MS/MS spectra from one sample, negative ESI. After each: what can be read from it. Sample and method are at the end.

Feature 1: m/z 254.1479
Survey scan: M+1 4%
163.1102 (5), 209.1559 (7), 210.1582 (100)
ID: Neutral losses: CO2 to 210.1582. Composition C14H21O4-; not identified further. The selected precursor is its M+1 isotope peak. Eluted at 1.6 min. CE 77.

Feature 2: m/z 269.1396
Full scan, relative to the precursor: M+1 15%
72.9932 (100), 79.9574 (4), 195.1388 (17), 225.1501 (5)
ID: Neutral losses: C2H2O3 to 195.1388. Tentatively O=C(O)C(O)C(C(=O)O)C12CCCCC1CCCC2 (C14H22O5, [M-H]-). Confidence 0.51. Eluted at 1.6 min. CE 77.
Chance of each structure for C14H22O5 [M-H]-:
O=C(O)C(O)C(C(=O)O)C12CCCCC1CCCC2: 51%
O=C(O)C(O)C(C(=O)O)C1CCCC2CCCCC21: 5%
other: 44%

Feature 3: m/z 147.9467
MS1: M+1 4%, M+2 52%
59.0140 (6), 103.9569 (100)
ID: Likely inorganic or metal-containing ion. Confidence 0.80. Eluted at 1.6 min. CE 77.

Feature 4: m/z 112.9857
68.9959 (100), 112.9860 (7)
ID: Neutral losses: CO2 to 68.9959. [M-H]- of C2HF3O2; a weak lead is Trifluoroacetic acid, O=C(O)C(F)(F)F or something close to it. Likely class: Carboxylic acids and derivatives. Confidence 0.52. Eluted at 1.6 min. CE 77.
Chance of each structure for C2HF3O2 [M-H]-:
Trifluoroacetic acid, O=C(O)C(F)(F)F: 49%
other: 51%

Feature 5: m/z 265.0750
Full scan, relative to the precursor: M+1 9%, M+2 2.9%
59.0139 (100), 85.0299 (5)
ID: Ion C10H17O6S-, likely [M-H]- of C10H18O6S; structure open. This scan alone may not settle the call. Confidence 0.72. Eluted at 1.6 min. CE 77.

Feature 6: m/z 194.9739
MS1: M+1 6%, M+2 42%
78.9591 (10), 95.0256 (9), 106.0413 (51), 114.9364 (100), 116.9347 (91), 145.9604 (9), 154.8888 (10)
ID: Likely inorganic or metal-containing ion. This scan alone may not settle the call. Confidence 0.78. Eluted at 1.6 min. CE 77.

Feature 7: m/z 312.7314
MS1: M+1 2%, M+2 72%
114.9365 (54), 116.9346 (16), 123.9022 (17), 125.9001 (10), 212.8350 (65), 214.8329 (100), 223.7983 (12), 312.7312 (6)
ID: Likely inorganic or metal-containing ion. Confidence 0.80. Eluted at 1.6 min. CE 77.

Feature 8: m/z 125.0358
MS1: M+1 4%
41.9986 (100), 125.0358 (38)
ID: Composition C5H5N2O2-; not identified further. This scan alone may not settle the call. Confidence 0.98. Eluted at 1.6 min. CE 77.
Chance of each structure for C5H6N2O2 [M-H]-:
Thymine, Cc1cnc(O)nc1O: 43%
6-methyl-1H-pyrimidine-2,4-dione, Cc1cc(=O)[nH]c(=O)[nH]1: 5%
2-methylimidazole-2-carboxylic acid, CC1(C(=O)O)N=CC=N1: 4%
other: 48%

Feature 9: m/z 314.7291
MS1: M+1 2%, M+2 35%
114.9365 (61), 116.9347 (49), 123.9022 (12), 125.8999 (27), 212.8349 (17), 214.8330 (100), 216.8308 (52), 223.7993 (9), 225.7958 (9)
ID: Likely inorganic or metal-containing ion. Confidence 0.80. Eluted at 1.6 min. CE 77.

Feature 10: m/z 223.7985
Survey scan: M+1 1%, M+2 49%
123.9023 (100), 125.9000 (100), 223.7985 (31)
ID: Likely inorganic or metal-containing ion. This scan alone may not settle the call. Confidence 0.78. Eluted at 1.6 min. CE 77.

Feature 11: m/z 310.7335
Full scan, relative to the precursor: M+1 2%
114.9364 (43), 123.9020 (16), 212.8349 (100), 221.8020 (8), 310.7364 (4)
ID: Likely inorganic or metal-containing ion. Confidence 0.80. Eluted at 1.6 min. CE 77.

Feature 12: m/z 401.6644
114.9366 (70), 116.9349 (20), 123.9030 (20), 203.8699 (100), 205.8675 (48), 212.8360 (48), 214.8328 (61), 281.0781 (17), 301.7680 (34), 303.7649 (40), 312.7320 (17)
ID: Likely inorganic or metal-containing ion. Confidence 0.80. Eluted at 1.6 min. CE 77.

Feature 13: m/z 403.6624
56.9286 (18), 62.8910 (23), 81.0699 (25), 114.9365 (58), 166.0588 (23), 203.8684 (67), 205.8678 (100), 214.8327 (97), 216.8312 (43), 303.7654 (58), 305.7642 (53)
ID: Likely inorganic or metal-containing ion. Confidence 0.80. Eluted at 1.6 min. CE 77.

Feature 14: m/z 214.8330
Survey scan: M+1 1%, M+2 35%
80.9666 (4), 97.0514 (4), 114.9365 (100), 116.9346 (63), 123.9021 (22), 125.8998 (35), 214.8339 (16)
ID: Likely inorganic or metal-containing ion. Confidence 0.80. Eluted at 1.6 min. CE 77.

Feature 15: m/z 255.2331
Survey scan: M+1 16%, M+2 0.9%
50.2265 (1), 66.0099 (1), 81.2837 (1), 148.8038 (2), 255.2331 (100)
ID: Composition C16H31O2-; not identified further. This scan alone may not settle the call. Eluted at 1.6 min. CE 77.

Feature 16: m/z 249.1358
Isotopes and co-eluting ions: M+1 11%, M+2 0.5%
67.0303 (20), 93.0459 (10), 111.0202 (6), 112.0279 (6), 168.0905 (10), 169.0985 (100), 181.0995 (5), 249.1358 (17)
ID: [M-H]- of C12H18N4O2; a weak lead is Cyclo(histidyl-leucyl), CC(C)CC1NC(=O)C(Cc2cnc[nH]2)NC1=O or something close to it. Likely class: Carboxylic acids and derivatives. Confidence 0.67. Eluted at 1.7 min. CE 77.
Chance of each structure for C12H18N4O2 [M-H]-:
Cyclo(histidyl-leucyl), CC(C)CC1NC(=O)C(Cc2cnc[nH]2)NC1=O: 67%
other: 33%

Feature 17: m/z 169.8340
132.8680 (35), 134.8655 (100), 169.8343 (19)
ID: Likely inorganic or metal-containing ion. This scan alone may not settle the call. Confidence 0.78. Eluted at 1.7 min. CE 77.

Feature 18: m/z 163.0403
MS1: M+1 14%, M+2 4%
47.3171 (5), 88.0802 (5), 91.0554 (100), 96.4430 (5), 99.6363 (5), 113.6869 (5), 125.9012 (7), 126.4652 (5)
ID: Ion C9H7O3-, likely [M-H]- of C9H8O3; structure open. Confidence 0.96. Eluted at 1.7 min. CE 77.
Chance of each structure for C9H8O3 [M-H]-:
Phenylpyruvic acid, O=C(O)C(=O)Cc1ccccc1: 16%
other: 84%

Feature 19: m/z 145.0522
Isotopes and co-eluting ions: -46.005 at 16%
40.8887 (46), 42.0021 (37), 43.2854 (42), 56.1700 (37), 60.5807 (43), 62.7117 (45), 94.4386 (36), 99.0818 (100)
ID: Composition C7H5N4-; not identified further. This scan alone may not settle the call. Much of the strong signal is not assigned to this ion. Eluted at 1.7 min. CE 77.

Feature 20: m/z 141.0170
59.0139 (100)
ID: Tentative composition C4H6NaO4-. This ion alone may not settle the call. Confidence 0.90. Eluted at 1.7 min. CE 77.

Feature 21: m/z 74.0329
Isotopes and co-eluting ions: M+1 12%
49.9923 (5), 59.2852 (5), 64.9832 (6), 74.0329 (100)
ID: Tentative composition C3H5O2-. The selected precursor is its M+1 isotope peak. Eluted at 1.7 min. CE 77.

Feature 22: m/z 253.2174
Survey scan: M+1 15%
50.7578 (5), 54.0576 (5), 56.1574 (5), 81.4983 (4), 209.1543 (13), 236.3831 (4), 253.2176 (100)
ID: Composition C16H29O2-; not identified further. This scan alone may not settle the call. Eluted at 1.7 min. CE 77.

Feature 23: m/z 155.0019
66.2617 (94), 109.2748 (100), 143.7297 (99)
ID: Tentative composition C3H7O5S-. This scan alone may not settle the call. Much of the strong signal is not assigned to this ion. Eluted at 1.7 min. CE 77.

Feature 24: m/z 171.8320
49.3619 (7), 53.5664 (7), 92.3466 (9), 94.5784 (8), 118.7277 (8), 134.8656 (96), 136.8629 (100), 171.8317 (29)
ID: Likely inorganic or metal-containing ion. This scan alone may not settle the call. Confidence 0.78. Eluted at 1.7 min. CE 77.

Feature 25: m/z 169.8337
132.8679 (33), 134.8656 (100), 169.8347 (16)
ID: Likely inorganic or metal-containing ion. This scan alone may not settle the call. Confidence 0.78. Eluted at 1.7 min. CE 77.

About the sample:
Species: Escherichia coli
Acquired on: Thermo Orbitrap Exploris 240
Material: bacterial cell pellet
Dose: 4x MIC
Strain: clinical isolate
Time: 2 h
Study: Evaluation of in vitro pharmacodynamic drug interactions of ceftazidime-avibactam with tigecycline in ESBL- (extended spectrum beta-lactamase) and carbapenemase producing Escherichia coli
